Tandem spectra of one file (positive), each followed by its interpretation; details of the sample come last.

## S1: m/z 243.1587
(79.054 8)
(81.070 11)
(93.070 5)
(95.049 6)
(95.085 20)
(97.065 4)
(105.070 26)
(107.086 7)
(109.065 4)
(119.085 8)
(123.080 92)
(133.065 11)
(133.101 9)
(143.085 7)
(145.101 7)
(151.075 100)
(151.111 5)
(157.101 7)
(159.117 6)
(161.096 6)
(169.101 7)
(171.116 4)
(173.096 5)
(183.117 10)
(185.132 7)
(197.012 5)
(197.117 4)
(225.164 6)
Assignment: Likely formula C13H22O4 ([M+H]+, ion C13H23O4+). Estimated probability 0.93. RT 4.1 min.
Peak formulas, by exact mass: 79.054 C6H7+ (loss of C7H16O4) | 81.070 C6H9+ (loss of C7H14O4) | 93.070 C7H9+ (loss of C6H14O4) | 95.049 C6H7O+ (loss of C7H16O3) | 95.085 C7H11+ (loss of C6H12O4) | 97.065 C6H9O+ (loss of C7H14O3) | 105.070 C8H9+ (loss of C5H14O4) | 107.086 C8H11+ (loss of C5H12O4) | 109.065 C7H9O+ (loss of C6H14O3) | 119.085 C9H11+ (loss of C4H12O4) | 123.080 C8H11O+ (loss of C5H12O3) | 133.065 C9H9O+ (loss of C4H14O3) | 133.101 C10H13+ (loss of C3H10O4) | 143.085 C11H11+ (loss of C2H12O4) | 145.101 C11H13+ (loss of C2H10O4) | 151.111 C10H15O+ (loss of C3H8O3) | 157.101 C12H13+ (loss of CH10O4) | 159.117 C12H15+ (loss of CH8O4) | 161.096 C11H13O+ (loss of C2H10O3) | 171.116 C13H15+ (loss of H8O4) | 173.096 C12H13O+ (loss of CH10O3) | 197.117 C11H17O3+ (loss of C2H6O)

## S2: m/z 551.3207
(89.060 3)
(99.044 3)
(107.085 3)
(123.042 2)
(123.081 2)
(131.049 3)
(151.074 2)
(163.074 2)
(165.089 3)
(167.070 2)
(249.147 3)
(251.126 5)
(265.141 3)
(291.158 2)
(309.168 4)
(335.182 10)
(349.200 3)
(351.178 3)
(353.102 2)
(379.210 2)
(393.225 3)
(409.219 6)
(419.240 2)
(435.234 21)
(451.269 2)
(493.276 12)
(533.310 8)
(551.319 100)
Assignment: Ion formula probably C28H48NaO9+. Estimated probability 0.57. RT 4.1 min.
Peak formulas, by exact mass: 89.060 C4H9O2+ | 99.044 C5H7O2+ | 107.085 C8H11+ | 123.042 C5H8NaO2+ | 123.081 C8H11O+ | 131.049 C9H7O+ | 151.074 C7H12NaO2+ | 163.074 C10H11O2+ | 165.089 C8H14NaO2+ | 167.070 C9H11O3+ | 249.147 C13H22NaO3+ | 251.126 C12H20NaO4+ | 265.141 C13H22NaO4+ | 291.158 C17H23O4+ | 335.182 C17H28NaO5+ | 349.200 C20H29O5+ | 351.178 C17H28NaO6+ | 379.210 C19H32NaO6+ (loss of C9H16O3) | 409.219 C20H34NaO7+ (loss of C8H14O2) | 419.240 C22H36NaO6+ (loss of C6H12O3) | 435.234 C22H36NaO7+ (loss of C6H12O2) | 451.269 C25H39O7+ (loss of C3H9NaO2) | 493.276 C25H42NaO8+ (loss of C3H6O) | 533.310 C28H46NaO8+ (loss of H2O) | 551.319 precursor

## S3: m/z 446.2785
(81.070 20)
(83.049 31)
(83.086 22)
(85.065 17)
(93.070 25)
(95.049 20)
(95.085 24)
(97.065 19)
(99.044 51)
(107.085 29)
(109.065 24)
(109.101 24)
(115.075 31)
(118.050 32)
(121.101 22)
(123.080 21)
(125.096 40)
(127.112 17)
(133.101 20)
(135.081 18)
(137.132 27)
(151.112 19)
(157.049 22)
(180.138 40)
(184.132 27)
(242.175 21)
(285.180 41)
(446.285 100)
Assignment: By mass alone: 151.112 C10H15O+, 137.132 C10H17+, 135.081 C9H11O+, 133.101 C10H13+, 127.112 C8H15O+, 125.096 C8H13O+, 123.080 C8H11O+, 121.101 C9H13+, 118.050 C4H8NO3+, 115.075 C6H11O2+, 109.101 C8H13+, 109.065 C7H9O+, 107.085 C8H11+, 99.044 C5H7O2+, 97.065 C6H9O+, 95.085 C7H11+, 95.049 C6H7O+, 93.070 C7H9+, 85.065 C5H9O+, 83.086 C6H11+, 83.049 C5H7O+, 81.070 C6H9+. RT 4.2 min.

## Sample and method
Organism listed for the study: Homo sapiens
Mass spectrometer: Q Exactive
Extract: ethanol
Setting: house
Material: surface swab
Study: Homechem LCMS data
